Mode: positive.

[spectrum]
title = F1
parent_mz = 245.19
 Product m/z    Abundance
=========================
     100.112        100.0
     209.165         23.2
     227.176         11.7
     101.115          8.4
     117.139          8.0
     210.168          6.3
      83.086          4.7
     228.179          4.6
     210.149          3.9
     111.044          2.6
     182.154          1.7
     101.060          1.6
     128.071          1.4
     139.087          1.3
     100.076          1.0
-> No formula scored well. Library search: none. Eluted at 40 s.

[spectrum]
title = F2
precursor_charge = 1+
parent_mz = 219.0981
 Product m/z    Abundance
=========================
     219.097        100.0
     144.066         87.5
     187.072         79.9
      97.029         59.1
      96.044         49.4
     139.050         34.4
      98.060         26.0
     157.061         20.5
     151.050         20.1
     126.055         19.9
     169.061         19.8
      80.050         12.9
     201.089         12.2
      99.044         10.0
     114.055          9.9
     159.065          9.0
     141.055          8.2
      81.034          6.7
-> Low-mass fragments fit 159.065 C7H11O4+, 157.061 C6H9N2O3+, 144.066 C6H10NO3+, 141.055 C7H9O3+, 126.055 C6H8NO2+, 114.055 C5H8NO2+, 99.044 C5H7O2+, 98.060 C5H8NO+, 97.029 C5H5O2+, 96.044 C5H6NO+, 81.034 C5H5O+, 80.050 C5H6N+. No formula scored well. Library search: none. Eluted at 52 s.

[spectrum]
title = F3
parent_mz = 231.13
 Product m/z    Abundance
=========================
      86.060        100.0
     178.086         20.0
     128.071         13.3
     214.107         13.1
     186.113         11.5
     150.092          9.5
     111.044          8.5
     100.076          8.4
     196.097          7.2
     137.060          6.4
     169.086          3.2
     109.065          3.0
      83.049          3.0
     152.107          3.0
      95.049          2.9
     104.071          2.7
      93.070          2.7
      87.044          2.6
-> No formula scored well. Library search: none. Eluted at 94 s.

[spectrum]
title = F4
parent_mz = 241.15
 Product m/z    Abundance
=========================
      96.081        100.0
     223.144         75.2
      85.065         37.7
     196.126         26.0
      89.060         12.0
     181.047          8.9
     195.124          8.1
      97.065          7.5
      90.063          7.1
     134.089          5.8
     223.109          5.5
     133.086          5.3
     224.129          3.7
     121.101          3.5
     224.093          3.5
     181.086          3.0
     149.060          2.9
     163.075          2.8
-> Low-mass fragments fit 96.081 C6H10N+. No formula scored well. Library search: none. Eluted at 97 s.

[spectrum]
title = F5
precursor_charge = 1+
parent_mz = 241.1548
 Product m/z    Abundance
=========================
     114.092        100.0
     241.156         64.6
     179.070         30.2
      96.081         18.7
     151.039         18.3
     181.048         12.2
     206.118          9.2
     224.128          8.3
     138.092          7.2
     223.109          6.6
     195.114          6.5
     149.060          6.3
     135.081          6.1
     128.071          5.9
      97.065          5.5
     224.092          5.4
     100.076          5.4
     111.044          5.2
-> Low-mass fragments fit 138.092 C8H12NO+, 135.081 C9H11O+, 128.071 C6H10NO2+, 114.092 C6H12NO+, 111.044 C6H7O2+, 100.076 C5H10NO+, 97.065 C6H9O+, 96.081 C6H10N+. No formula scored well. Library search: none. Eluted at 125 s.

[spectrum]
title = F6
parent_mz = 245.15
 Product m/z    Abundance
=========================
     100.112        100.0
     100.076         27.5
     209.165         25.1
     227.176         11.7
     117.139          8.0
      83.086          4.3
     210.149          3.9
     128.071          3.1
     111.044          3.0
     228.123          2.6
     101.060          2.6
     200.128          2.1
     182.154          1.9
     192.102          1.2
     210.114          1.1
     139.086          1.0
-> Low-mass fragments fit 117.139 C6H17N2+, 100.112 C6H14N+, 100.076 C5H10NO+. No formula scored well. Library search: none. Eluted at 128 s.

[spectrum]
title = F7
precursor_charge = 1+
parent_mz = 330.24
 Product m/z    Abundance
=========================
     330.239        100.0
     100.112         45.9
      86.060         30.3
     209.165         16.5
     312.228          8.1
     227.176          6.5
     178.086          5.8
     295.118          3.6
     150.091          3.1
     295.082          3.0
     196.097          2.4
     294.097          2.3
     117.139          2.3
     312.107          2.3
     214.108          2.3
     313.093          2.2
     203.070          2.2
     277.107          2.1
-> Low-mass fragments fit 150.091 C9H12NO+, 117.139 C6H17N2+, 100.112 C6H14N+, 86.060 C4H8NO+. No formula scored well. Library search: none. Eluted at 140 s.

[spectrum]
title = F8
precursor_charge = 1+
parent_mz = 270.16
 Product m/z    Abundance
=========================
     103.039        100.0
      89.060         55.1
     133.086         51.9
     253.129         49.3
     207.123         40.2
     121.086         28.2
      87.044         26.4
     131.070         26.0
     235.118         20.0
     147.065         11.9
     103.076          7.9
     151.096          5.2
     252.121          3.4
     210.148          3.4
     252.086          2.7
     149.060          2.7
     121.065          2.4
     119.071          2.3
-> Low-mass fragments fit 133.086 C6H13O3+, 121.086 C5H13O3+, 103.076 C5H11O2+, 89.060 C4H9O2+. Often a marker: 133.086 (polyethylene glycol unit), 89.060 (polyethylene glycol unit); isomers are possible. No formula scored well. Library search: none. Eluted at 149 s.

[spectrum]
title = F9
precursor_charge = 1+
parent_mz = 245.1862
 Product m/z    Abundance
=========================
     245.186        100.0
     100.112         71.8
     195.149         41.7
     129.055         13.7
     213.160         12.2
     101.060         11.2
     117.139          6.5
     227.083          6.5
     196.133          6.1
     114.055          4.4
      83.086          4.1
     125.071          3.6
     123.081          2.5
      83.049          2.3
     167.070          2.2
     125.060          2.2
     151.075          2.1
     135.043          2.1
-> Low-mass fragments fit 129.055 C6H9O3+, 117.139 C6H17N2+, 114.055 C5H8NO2+, 101.060 C5H9O2+, 100.112 C6H14N+, 83.086 C6H11+. No formula scored well. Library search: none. Eluted at 154 s.

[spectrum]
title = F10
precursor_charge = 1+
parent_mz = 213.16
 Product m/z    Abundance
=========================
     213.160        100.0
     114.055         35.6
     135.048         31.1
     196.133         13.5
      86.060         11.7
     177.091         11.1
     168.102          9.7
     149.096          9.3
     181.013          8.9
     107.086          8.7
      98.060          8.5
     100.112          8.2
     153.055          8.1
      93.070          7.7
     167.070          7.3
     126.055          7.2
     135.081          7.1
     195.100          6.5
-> Low-mass fragments fit 126.055 C6H8NO2+, 114.055 C5H8NO2+, 107.086 C8H11+, 100.112 C6H14N+, 98.060 C5H8NO+, 93.070 C7H9+, 86.060 C4H8NO+. No formula scored well. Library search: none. Eluted at 161 s.

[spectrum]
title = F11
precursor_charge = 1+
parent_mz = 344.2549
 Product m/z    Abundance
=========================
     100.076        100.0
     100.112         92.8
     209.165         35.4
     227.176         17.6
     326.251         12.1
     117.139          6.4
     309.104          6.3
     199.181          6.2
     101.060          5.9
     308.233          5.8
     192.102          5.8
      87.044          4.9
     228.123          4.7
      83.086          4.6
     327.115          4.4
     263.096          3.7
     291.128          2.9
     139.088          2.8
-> Low-mass fragments fit 117.139 C6H17N2+, 101.060 C5H9O2+, 100.112 C6H14N+, 100.076 C5H10NO+. No formula scored well. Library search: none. Eluted at 167 s.

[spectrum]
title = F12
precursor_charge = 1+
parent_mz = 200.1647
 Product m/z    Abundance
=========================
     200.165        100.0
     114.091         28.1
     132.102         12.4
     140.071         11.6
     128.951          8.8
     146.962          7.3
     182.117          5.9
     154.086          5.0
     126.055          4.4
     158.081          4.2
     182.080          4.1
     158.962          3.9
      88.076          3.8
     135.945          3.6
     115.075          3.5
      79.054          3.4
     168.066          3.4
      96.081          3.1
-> Low-mass fragments fit 132.102 C6H14NO2+, 115.075 C6H11O2+, 114.091 C6H12NO+, 96.081 C6H10N+, 88.076 C4H10NO+. No formula scored well. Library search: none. Eluted at 169 s.

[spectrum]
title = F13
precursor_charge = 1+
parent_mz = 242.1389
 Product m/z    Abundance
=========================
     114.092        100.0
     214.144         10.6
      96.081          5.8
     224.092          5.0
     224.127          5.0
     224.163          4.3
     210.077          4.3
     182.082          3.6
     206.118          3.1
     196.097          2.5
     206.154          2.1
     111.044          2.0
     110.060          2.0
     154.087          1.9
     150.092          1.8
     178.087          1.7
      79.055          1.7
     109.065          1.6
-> Low-mass fragments fit 114.092 C6H12NO+, 96.081 C6H10N+. No formula scored well. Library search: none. Eluted at 181 s.

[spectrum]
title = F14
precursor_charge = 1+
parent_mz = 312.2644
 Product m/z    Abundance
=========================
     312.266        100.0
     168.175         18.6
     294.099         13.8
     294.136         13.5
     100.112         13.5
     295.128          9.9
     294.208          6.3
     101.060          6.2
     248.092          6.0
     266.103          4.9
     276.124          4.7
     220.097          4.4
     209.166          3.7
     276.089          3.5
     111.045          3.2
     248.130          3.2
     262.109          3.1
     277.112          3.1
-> Low-mass fragments fit 168.175 C11H22N+, 111.045 C6H7O2+, 101.060 C5H9O2+, 100.112 C6H14N+. No formula scored well. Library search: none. Eluted at 195 s.

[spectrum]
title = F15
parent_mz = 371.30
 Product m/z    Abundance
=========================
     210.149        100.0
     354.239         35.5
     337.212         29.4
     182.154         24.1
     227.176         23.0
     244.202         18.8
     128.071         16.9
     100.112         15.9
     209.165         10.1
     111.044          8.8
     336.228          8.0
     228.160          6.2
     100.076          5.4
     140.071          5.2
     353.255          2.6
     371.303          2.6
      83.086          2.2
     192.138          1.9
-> Low-mass fragments fit 140.071 C7H10NO2+, 128.071 C6H10NO2+, 111.044 C6H7O2+, 100.112 C6H14N+, 100.076 C5H10NO+. No formula scored well. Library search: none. Eluted at 199 s.

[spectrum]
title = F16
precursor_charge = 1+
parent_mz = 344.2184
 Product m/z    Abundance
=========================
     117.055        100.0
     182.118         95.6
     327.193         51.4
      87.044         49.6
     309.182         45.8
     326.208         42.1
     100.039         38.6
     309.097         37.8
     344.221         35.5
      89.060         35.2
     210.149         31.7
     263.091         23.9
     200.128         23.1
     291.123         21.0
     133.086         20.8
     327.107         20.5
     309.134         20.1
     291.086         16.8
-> Low-mass fragments fit 133.086 C6H13O3+, 117.055 C5H9O3+, 100.039 C4H6NO2+, 89.060 C4H9O2+, 87.044 C4H7O2+. Often a marker: 133.086 (polyethylene glycol unit), 89.060 (polyethylene glycol unit); isomers are possible. No formula scored well. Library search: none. Eluted at 204 s.

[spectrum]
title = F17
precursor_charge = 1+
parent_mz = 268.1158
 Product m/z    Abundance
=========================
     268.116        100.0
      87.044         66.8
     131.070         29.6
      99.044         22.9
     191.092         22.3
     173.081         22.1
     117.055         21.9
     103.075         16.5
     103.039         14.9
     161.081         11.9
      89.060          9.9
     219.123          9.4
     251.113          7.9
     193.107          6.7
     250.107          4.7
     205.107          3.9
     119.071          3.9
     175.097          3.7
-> Low-mass fragments fit 173.081 C8H13O4+, 161.081 C7H13O4+, 131.070 C6H11O3+, 119.071 C5H11O3+, 117.055 C5H9O3+, 103.075 C5H11O2+, 103.039 C4H7O3+, 99.044 C5H7O2+, 89.060 C4H9O2+, 87.044 C4H7O2+. No formula scored well. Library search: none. Eluted at 209 s.

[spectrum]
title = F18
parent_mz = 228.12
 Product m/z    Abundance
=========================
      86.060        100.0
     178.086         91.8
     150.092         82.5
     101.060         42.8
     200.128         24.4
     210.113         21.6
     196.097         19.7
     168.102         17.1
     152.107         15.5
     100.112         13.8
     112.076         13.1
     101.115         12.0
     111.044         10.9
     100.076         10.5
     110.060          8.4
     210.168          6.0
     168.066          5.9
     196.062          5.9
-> Low-mass fragments fit 168.066 C8H10NO3+, 101.060 C5H9O2+, 100.112 C6H14N+, 100.076 C5H10NO+, 86.060 C4H8NO+. No formula scored well. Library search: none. Eluted at 211 s.

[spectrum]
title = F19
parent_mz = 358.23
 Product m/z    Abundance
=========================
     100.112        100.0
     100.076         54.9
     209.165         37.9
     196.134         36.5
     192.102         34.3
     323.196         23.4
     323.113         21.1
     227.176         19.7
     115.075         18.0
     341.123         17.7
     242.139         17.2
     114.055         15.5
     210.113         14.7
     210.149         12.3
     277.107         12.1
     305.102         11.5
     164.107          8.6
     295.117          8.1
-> Low-mass fragments fit 115.075 C6H11O2+, 114.055 C5H8NO2+, 100.112 C6H14N+, 100.076 C5H10NO+. No formula scored well. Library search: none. Eluted at 217 s.

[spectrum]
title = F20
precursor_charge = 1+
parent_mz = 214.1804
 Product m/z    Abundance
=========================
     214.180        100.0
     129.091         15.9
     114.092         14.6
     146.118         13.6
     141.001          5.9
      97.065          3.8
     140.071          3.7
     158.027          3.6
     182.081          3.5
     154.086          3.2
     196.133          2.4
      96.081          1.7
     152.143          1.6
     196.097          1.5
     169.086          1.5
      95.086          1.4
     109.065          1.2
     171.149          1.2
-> Low-mass fragments fit 171.149 C9H19N2O+, 152.143 C10H18N+, 146.118 C7H16NO2+, 129.091 C7H13O2+, 114.092 C6H12NO+, 97.065 C6H9O+, 96.081 C6H10N+, 95.086 C7H11+. No formula scored well. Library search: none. Eluted at 232 s.

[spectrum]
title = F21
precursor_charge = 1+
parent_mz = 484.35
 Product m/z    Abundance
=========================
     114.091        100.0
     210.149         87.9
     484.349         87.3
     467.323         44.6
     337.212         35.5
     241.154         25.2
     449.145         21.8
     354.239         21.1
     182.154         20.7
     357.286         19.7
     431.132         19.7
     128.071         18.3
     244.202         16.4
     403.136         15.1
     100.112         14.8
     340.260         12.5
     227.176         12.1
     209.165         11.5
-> Low-mass fragments fit 128.071 C6H10NO2+, 114.091 C6H12NO+, 100.112 C6H14N+. No formula scored well. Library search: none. Eluted at 237 s.

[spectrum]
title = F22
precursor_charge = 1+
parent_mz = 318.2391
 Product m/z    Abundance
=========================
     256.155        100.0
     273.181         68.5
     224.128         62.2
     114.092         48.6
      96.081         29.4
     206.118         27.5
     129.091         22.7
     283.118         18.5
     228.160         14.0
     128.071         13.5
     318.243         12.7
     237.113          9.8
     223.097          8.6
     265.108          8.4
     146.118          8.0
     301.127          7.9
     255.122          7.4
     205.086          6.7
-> Low-mass fragments fit 146.118 C7H16NO2+, 129.091 C7H13O2+, 128.071 C6H10NO2+, 114.092 C6H12NO+, 96.081 C6H10N+. No formula scored well. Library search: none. Eluted at 251 s.

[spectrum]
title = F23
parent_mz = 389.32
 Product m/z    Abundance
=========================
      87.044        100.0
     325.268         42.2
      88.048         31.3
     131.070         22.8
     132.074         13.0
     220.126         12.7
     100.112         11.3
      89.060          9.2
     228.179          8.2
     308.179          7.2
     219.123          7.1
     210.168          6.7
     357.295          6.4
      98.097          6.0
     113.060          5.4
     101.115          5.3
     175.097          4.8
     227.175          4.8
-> Low-mass fragments fit 131.070 C6H11O3+, 113.060 C6H9O2+, 100.112 C6H14N+, 98.097 C6H12N+, 89.060 C4H9O2+, 87.044 C4H7O2+. No formula scored well. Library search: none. Eluted at 257 s.

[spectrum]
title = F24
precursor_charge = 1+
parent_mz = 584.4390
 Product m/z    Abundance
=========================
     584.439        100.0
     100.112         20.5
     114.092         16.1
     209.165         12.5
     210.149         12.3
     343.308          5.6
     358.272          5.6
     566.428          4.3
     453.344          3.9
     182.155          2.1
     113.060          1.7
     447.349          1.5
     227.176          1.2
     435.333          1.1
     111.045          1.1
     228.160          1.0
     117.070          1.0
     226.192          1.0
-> Low-mass fragments fit 114.092 C6H12NO+, 113.060 C6H9O2+, 111.045 C6H7O2+, 100.112 C6H14N+. No formula scored well. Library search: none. Eluted at 263 s.

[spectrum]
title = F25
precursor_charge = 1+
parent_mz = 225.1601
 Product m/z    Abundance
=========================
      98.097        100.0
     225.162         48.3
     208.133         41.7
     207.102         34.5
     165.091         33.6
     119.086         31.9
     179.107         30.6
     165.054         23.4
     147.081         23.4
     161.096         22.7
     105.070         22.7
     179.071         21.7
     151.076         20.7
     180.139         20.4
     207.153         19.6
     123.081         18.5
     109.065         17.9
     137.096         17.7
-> Low-mass fragments fit 151.076 C9H11O2+, 123.081 C8H11O+, 119.086 C9H11+, 109.065 C7H9O+, 105.070 C8H9+, 98.097 C6H12N+. No formula scored well. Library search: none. Eluted at 264 s.

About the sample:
Source given for the study: environmental samples
MS platform: Q Exactive
Preparation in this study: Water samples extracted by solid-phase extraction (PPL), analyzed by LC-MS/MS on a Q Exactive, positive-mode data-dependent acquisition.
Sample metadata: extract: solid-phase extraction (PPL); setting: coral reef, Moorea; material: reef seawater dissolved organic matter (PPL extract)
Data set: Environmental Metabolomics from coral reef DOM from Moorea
